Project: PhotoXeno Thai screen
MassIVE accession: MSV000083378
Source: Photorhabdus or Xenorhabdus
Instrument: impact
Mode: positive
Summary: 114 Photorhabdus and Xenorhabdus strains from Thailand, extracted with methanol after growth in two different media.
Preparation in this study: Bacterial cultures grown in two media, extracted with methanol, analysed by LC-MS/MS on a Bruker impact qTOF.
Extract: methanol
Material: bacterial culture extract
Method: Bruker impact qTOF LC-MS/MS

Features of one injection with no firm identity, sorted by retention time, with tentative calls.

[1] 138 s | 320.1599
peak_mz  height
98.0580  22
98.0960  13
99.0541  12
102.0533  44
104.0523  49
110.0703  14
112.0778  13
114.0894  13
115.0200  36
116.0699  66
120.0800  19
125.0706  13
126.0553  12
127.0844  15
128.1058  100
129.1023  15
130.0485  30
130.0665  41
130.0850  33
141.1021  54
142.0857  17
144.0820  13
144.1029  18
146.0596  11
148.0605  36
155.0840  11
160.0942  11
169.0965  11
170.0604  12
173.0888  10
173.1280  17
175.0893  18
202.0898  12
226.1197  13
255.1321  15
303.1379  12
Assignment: By mass alone: 144.1029 C7H14NO2+, 116.0699 C5H10NO2+, 102.0533 C4H8NO2+, 98.0960 C6H12N+.

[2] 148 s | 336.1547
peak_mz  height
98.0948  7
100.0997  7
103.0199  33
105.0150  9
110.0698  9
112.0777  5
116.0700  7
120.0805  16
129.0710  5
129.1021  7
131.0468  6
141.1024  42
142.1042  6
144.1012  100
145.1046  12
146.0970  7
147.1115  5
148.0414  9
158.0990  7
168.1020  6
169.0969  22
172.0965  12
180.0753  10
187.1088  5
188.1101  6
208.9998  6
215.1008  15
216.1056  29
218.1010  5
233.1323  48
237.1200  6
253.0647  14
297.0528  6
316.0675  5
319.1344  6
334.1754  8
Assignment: By mass alone: 116.0700 C5H10NO2+, 98.0948 C6H12N+.

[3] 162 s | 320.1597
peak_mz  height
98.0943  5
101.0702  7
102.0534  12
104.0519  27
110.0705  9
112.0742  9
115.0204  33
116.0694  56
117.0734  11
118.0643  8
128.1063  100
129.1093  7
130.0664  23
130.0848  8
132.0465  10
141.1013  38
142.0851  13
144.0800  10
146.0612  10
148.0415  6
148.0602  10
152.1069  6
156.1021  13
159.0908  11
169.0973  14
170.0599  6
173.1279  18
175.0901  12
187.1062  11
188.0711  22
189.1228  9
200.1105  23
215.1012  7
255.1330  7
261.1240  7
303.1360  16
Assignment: Mass differences fit NH3 to 303.1360. Candidate ion formulas, none certain: C13H26N3O4S+, score 0.59. If right, neutral C13H25N3O4S, [M+H]+. Assuming C13H26N3O4S+: peaks explained: 303.1360 C13H23N2O4S+, 261.1240 C11H21N2O3S+, 215.1012 C9H15N2O4+, 200.1105 C10H18NOS+, 189.1228 C8H17N2O3+, 188.0711 C8H14NO2S+, 187.1062 C8H15N2O3+, 175.0901 C7H15N2OS+, 173.1279 C8H17N2O2+, 169.0973 C8H13N2O2+, 159.0908 C10H11N2+, 156.1021 C8H14NO2+, 152.1069 C9H14NO+, 148.0602 C5H10NO4+, 148.0415 C5H10NO2S+, 146.0612 C6H12NOS+, 144.0800 C10H10N+, 142.0851 C7H12NO2+, 141.1013 C7H13N2O+, 132.0465 C5H10NOS+, 130.0848 C6H12NO2+, 130.0664 C6H12NS+, 128.1063 C7H14NO+, 118.0643 C8H8N+, 116.0694 C5H10NO2+, 115.0204 C5H7OS+, 112.0742 C6H10NO+, 110.0705 C5H8N3+, 104.0519 C4H10NS+, 102.0534 C4H8NO2+, 101.0702 C4H9N2O+, 98.0943 C6H12N+.

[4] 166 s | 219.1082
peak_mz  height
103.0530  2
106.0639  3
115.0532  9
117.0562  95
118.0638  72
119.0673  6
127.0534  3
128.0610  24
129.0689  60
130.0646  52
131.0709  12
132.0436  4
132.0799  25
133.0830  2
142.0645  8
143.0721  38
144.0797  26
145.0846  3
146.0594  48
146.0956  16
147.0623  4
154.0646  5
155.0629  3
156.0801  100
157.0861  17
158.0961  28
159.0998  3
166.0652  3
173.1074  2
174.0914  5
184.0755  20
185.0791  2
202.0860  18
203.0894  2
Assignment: Ion C12H15N2O2+, likely [M+H]+ of C12H14N2O2; structure open.
Assigned peaks: 115.0532: C9H7+ | 118.0638: C8H8N+ | 129.0689: C10H9+ loss of C2H6N2O2 | 130.0646: C9H8N+ loss of C3H7NO2 | 132.0436: C8H6NO+ loss of C4H9NO | 132.0799: C9H10N+ loss of C3H5NO2 | 142.0645: C10H8N+ loss of C2H7NO2 | 144.0797: C10H10N+ loss of C2H5NO2 | 146.0594: C9H8NO+ loss of C3H7NO | 146.0956: C10H12N+ loss of C2H3NO2 | 154.0646: C11H8N+ loss of CH7NO2 | 156.0801: C11H10N+ loss of CH5NO2 | 158.0961: C11H12N+ loss of CH3NO2 | 174.0914: C11H12NO+ loss of CH3NO | 184.0755: C12H10NO+ loss of H2O + NH3 | 202.0860: C12H12NO2+ loss of NH3

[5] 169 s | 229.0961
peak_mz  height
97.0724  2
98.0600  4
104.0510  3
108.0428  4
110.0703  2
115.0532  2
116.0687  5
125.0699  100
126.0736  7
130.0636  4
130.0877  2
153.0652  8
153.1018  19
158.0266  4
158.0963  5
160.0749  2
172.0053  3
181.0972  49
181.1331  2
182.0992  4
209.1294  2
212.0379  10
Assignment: Ion formula probably C10H17N2O2S+. A better scan would help confirm this.
Assigned peaks: 108.0428: C6H6NO+ | 116.0687: C5H10NO2+ | 125.0699: C6H9N2O+ | 153.0652: C7H9N2O2+ loss of C3H8S | 153.1018: C8H13N2O+ loss of C2H4OS | 181.0972: C9H13N2O2+ loss of CH4S

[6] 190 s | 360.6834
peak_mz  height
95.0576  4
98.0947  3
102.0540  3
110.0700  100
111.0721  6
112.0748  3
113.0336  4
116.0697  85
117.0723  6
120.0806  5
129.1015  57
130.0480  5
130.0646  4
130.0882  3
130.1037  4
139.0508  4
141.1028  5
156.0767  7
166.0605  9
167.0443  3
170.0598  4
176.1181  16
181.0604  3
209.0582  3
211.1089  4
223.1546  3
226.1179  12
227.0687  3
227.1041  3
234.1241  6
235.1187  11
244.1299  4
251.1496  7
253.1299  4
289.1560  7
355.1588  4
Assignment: By mass alone: 120.0806 C8H10N+, 116.0697 C5H10NO2+.

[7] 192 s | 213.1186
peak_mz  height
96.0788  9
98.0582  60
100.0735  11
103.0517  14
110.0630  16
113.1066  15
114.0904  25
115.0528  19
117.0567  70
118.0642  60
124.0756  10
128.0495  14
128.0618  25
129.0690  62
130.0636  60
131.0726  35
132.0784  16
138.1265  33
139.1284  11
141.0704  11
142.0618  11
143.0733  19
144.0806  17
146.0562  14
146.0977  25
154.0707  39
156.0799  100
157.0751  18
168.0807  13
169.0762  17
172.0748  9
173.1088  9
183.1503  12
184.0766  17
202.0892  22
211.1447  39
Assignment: By mass alone: 113.1066 C6H13N2+.

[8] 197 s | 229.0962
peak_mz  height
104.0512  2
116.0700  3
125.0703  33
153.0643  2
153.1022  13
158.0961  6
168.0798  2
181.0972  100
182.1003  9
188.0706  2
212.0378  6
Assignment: Tentatively cyclo(methionylpropyl), CSCCC1NC(=O)C2CCCN2C1=O or a related isomer (C10H16N2O2S, [M+H]+).
Assigned peaks: 125.0703: C6H9N2O+ | 153.1022: C8H13N2O+ loss of C2H4OS | 181.0972: C9H13N2O2+ loss of CH4S
Chance of each structure for C10H16N2O2S [M+H]+: cyclo(methionylpropyl), CSCCC1NC(=O)C2CCCN2C1=O (0.58) | other (0.42)

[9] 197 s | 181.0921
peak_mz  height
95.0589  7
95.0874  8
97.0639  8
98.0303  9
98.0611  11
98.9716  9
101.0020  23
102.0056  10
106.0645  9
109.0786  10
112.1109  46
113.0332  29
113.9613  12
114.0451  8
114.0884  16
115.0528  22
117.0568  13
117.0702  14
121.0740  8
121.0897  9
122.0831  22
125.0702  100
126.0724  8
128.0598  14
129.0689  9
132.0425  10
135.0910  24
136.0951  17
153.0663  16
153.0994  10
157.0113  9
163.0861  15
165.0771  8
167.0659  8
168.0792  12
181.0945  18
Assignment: By mass alone: 136.0951 C5H14NO3+, 112.1109 C7H14N+.

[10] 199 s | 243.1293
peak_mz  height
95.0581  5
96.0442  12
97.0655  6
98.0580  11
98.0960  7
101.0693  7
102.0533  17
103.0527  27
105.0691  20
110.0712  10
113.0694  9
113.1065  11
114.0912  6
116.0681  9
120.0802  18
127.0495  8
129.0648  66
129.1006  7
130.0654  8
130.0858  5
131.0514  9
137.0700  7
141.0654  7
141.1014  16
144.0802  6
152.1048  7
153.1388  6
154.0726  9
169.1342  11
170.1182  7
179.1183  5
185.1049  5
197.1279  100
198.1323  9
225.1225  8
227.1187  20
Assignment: Ion C11H19N2O4+, likely [M+H]+ of C11H18N2O4; structure open. A better scan would help confirm this.
Assigned peaks: 95.0581: C5H7N2+ | 96.0442: C5H6NO+ | 97.0655: C6H9O+ | 98.0580: C5H8NO+ | 98.0960: C6H12N+ | 101.0693: C4H9N2O+ | 102.0533: C4H8NO2+ | 103.0527: C8H7+ | 105.0691: C8H9+ | 113.0694: C5H9N2O+ | 113.1065: C6H13N2+ | 114.0912: C6H12NO+ | 116.0681: C5H10NO2+ | 120.0802: C8H10N+ | 127.0495: C5H7N2O2+ | 129.0648: C5H9N2O2+ | 130.0858: C6H12NO2+ | 137.0700: C7H9N2O+ | 141.0654: C6H9N2O2+ | 141.1014: C7H13N2O+ | 144.0802: C10H10N+ loss of CH9NO4 | 152.1048: C9H14NO+ loss of C2H5NO3 | 153.1388: C9H17N2+ loss of C2H2O4 | 169.1342: C9H17N2O+ loss of C2H2O3 | 170.1182: C9H16NO2+ loss of C2H3NO2 | 179.1183: C10H15N2O+ loss of CH2O2 + H2O | 197.1279: C10H17N2O2+ loss of CH2O2 | 225.1225: C11H17N2O3+ loss of H2O

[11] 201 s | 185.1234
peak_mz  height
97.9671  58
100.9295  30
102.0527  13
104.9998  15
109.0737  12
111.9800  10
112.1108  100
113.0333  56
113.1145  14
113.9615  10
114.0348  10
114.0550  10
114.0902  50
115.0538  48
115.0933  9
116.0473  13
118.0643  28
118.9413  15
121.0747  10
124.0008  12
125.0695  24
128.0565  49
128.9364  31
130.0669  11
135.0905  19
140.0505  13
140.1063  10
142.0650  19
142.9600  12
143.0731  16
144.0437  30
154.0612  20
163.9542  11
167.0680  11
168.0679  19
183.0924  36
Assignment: By mass alone: 112.1108 C7H14N+.

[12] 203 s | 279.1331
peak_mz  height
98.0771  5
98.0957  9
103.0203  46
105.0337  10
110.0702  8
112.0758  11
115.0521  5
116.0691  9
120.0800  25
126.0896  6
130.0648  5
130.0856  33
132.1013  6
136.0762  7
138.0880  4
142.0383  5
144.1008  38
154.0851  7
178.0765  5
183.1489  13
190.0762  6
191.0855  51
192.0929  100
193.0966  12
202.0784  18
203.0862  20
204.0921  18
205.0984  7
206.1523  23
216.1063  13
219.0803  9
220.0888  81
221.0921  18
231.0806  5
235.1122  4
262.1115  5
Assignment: By mass alone: 116.0691 C5H10NO2+, 98.0957 C6H12N+.

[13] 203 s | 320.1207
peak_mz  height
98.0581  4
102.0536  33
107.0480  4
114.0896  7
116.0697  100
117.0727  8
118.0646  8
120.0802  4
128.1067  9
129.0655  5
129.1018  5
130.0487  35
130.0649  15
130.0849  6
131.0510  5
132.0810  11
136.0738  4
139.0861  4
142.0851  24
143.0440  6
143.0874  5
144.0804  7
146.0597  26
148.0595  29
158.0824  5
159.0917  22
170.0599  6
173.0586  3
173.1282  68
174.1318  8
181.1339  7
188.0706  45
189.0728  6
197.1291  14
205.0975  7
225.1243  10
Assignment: Ion formula probably C15H18N3O5+.
Assigned peaks: 102.0536: C4H8NO2+ | 114.0896: C6H12NO+ | 116.0697: C5H10NO2+ | 118.0646: C8H8N+ | 120.0802: C8H10N+ | 128.1067: C7H14NO+ | 129.0655: C5H9N2O2+ | 130.0487: C5H8NO3+ | 130.0649: C9H8N+ | 130.0849: C6H12NO2+ | 132.0810: C9H10N+ | 139.0861: C7H11N2O+ | 142.0851: C7H12NO2+ | 143.0440: C5H7N2O3+ | 144.0804: C10H10N+ | 146.0597: C9H8NO+ | 148.0595: C5H10NO4+ | 159.0917: C10H11N2+ | 170.0599: C11H8NO+ | 188.0706: C11H10NO2+ | 205.0975: C11H13N2O2+

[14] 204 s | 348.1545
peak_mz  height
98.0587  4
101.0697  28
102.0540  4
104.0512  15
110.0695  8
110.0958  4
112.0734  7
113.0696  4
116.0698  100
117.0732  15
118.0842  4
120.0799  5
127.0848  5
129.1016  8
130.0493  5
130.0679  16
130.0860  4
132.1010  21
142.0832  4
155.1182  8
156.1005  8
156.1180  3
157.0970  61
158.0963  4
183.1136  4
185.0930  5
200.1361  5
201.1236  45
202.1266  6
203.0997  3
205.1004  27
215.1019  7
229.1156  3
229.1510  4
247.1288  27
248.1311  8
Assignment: Ion C14H26N3O5S+, likely [M+H]+ of C14H25N3O5S; structure open.
Assigned peaks: 101.0697: C4H9N2O+ | 102.0540: C4H8NO2+ | 104.0512: C4H10NS+ | 110.0695: C5H8N3+ | 110.0958: C7H12N+ | 112.0734: C6H10NO+ | 113.0696: C5H9N2O+ | 116.0698: C5H10NO2+ | 120.0799: C8H10N+ | 127.0848: C6H11N2O+ | 130.0493: C5H8NO3+ | 130.0679: C6H12NS+ | 132.1010: C6H14NO2+ | 155.1182: C8H15N2O+ | 156.1005: C8H14NO2+ | 157.0970: C7H13N2O2+ | 158.0963: C11H12N+ | 200.1361: C9H18N3O2+ | 201.1236: C9H17N2O3+ | 205.1004: C8H17N2O2S+ | 215.1019: C9H15N2O4+ | 247.1288: C10H19N2O5+
Chance of each structure for C14H25N3O5S [M+H]+: Thr-Met-Pro, CSCCC(NC(=O)C(N)C(C)O)C(=O)N1CCCC1C(=O)O (0.24) | other (0.76)

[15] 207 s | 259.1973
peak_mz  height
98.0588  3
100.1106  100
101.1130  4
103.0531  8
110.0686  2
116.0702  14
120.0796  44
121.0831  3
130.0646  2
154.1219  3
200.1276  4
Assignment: By mass alone: 100.1106 C6H14N+. Candidate ion formulas, none certain: C13H27N2O3+, score 0.15.

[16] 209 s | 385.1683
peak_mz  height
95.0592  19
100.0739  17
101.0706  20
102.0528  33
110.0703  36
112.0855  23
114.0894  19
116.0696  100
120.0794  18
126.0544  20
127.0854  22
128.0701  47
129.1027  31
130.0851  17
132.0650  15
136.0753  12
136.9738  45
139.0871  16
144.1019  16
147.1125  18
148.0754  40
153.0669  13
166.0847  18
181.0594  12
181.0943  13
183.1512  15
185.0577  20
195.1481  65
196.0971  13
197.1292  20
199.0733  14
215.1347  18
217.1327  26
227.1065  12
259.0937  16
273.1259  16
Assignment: By mass alone: 116.0696 C5H10NO2+, 102.0528 C4H8NO2+, 101.0706 C4H9N2O+.
